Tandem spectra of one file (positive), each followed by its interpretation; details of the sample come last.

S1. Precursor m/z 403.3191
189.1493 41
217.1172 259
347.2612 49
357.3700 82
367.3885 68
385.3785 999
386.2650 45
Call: Tentative composition C26H43O3+. This scan alone may not settle the call. Much of the strong signal is not assigned to this ion. Retention 1760 s.

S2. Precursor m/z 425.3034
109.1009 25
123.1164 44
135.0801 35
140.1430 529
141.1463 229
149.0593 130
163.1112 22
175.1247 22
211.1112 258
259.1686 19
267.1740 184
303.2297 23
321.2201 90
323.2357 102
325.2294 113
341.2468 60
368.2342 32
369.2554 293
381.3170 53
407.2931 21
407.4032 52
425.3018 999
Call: Fragments with one fitting formula: 140.1430 C9H18N+, 123.1164 C9H15+. No confident formula. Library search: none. Retention 1763 s.

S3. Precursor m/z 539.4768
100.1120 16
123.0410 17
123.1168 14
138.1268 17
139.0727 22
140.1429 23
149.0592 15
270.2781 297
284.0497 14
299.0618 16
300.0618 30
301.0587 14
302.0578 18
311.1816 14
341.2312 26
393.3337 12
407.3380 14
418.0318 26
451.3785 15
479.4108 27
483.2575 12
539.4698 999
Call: Fragments with one fitting formula: 140.1429 C9H18N+, 138.1268 C9H16N+, 100.1120 C6H14N+. Tentative formulas, best first: C32H63N2O4+, score 0.32. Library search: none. Retention 1754 s.

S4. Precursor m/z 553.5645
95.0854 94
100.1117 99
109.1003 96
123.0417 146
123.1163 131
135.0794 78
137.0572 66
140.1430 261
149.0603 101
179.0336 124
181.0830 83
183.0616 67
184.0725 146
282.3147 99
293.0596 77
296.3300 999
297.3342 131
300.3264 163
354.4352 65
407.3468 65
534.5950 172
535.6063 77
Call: Fragments with one fitting formula: 140.1430 C9H18N+, 123.1163 C9H15+, 109.1003 C8H13+, 100.1117 C6H14N+, 95.0854 C7H11+. Tentative formulas, best first: C35H73N2O2+, score 0.17. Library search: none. Retention 1766 s.

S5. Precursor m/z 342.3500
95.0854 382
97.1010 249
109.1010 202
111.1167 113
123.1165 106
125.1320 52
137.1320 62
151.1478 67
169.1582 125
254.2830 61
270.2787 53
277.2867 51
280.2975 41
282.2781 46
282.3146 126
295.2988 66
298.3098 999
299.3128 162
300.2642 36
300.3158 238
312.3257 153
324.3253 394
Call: Fragments with one fitting formula: 137.1320 C10H17+, 125.1320 C9H17+, 123.1165 C9H15+, 111.1167 C8H15+, 109.1010 C8H13+, 97.1010 C7H13+, 95.0854 C7H11+. No confident formula. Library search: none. Retention 1765 s.

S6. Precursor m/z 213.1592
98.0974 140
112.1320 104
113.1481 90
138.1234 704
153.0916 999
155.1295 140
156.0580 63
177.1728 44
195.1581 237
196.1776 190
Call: The ion is C11H21N2O2+. This scan alone may not settle the call. Retention 1762 s.

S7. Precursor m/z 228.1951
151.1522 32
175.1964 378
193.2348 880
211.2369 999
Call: Tentative composition C13H26NO2+. Much of the strong signal is not assigned to this ion. Retention 1766 s.

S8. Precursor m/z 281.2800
95.0854 40 C7H11+
97.1011 25 C7H13+
109.1010 40 C8H13+
111.1166 13 C8H15+
123.1166 26 C9H15+
137.1322 14 C10H17+
140.1433 5
151.1479 6 C11H19+
182.1536 12
224.2003 15
238.2159 5
263.2725 6 C19H35+
281.2831 999 C19H37O+ precursor
Call: C19H37O+; most likely C19H36O as [M+H]+. No structure assigned. Retention 1754 s.

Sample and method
Species: Homo sapiens
Instrument: LTQ Orbitrap Velos
Study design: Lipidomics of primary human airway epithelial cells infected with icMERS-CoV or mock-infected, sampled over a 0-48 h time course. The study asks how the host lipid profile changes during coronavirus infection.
Treatment: mock infection
Method: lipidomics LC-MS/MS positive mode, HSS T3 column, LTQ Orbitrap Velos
Time: 0 h
Material: primary human airway epithelial cells
Project: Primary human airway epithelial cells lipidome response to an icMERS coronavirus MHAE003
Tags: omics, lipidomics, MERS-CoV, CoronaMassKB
